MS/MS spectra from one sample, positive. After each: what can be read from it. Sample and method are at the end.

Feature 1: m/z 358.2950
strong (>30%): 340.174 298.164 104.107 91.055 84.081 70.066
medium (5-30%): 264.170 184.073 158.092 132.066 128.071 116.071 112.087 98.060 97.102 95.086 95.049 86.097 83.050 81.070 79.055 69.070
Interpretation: Ion formula probably C20H40NO4+. A better scan would help confirm this. RT 207 s.
Peak formulas, by exact mass: m/z 69.070 C5H9+; m/z 70.066 C4H8N+; m/z 79.055 C6H7+; m/z 81.070 C6H9+; m/z 83.050 C5H7O+; m/z 84.081 C5H10N+; m/z 86.097 C5H12N+; m/z 91.055 C7H7+; m/z 95.049 C6H7O+; m/z 95.086 C7H11+; m/z 97.102 C7H13+; m/z 98.060 C5H8NO+; m/z 104.107 C5H14NO+; m/z 116.071 C5H10NO2+; m/z 128.071 C6H10NO2+; m/z 132.066 C5H10NO3+

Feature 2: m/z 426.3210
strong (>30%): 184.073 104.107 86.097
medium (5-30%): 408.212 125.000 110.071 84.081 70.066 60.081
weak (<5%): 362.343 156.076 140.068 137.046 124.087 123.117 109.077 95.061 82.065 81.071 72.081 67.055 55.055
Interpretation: Low-mass fragments fit 104.107 C5H14NO+, 86.097 C5H12N+, 84.081 C5H10N+, 70.066 C4H8N+, 60.081 C3H10N+. Possible markers: 104.107 (choline). RT 209 s.

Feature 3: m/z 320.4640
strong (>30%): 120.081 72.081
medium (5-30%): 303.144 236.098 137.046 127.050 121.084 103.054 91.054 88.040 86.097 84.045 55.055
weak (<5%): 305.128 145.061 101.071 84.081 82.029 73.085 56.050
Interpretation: Low-mass fragments fit 103.054 C8H7+, 91.054 C7H7+, 88.040 C3H6NO2+, 86.097 C5H12N+, 84.045 C4H6NO+, 72.081 C4H10N+, 55.055 C4H7+. RT 212 s.

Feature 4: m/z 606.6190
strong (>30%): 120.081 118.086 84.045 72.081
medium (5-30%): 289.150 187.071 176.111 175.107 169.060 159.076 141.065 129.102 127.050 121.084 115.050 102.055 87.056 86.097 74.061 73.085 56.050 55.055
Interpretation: Low-mass fragments fit 118.086 C5H12NO2+, 102.055 C4H8NO2+, 87.056 C3H7N2O+, 86.097 C5H12N+, 84.045 C4H6NO+, 74.061 C3H8NO+, 72.081 C4H10N+, 56.050 C3H6N+, 55.055 C4H7+. Possible markers: 86.097 (leucine or isoleucine immonium), 84.045 (glutamate or glutamine fragment). Ranked ion formulas (unconfirmed): C40H80NO2+ (score 0.48, explains 52%). RT 214 s.

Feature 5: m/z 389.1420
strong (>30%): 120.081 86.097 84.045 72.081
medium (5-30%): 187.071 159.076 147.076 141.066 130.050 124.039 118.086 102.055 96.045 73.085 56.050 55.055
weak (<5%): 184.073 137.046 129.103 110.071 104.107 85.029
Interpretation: Low-mass fragments fit 147.076 C5H11N2O3+, 118.086 C5H12NO2+, 102.055 C4H8NO2+, 86.097 C5H12N+, 84.045 C4H6NO+, 72.081 C4H10N+, 56.050 C3H6N+, 55.055 C4H7+. Possible markers: 84.045 (glutamate or glutamine fragment). RT 215 s.

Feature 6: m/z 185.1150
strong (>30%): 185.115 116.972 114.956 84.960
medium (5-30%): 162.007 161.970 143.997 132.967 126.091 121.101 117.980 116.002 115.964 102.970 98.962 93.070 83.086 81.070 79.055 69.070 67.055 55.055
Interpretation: Reads as inorganic or metal-containing ion. A better scan would help confirm this. RT 220 s.

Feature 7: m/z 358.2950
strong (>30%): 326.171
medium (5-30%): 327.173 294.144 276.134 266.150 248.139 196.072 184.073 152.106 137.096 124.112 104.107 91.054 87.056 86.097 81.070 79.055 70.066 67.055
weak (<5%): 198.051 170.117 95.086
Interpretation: Ion formula probably C20H40NO4+. A better scan would help confirm this. Some main peaks are unassigned, so the spectrum may be mixed. RT 229 s.

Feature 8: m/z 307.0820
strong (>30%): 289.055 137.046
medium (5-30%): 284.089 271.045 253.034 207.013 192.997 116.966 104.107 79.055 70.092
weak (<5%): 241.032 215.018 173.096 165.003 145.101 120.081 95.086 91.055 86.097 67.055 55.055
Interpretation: Ion formula probably C16H11N4O3+. This spectrum alone may not be enough to confirm it. RT 238 s.
Peak formulas, by exact mass: m/z 137.046 C5H5N4O+

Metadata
Source: Papio
Mass spectrometer: Q Exactive
Preparation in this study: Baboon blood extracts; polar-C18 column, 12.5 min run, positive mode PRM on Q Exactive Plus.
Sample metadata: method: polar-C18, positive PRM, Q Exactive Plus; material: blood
Dataset: Massive UTEP BB Pos PRM 04192019
MassIVE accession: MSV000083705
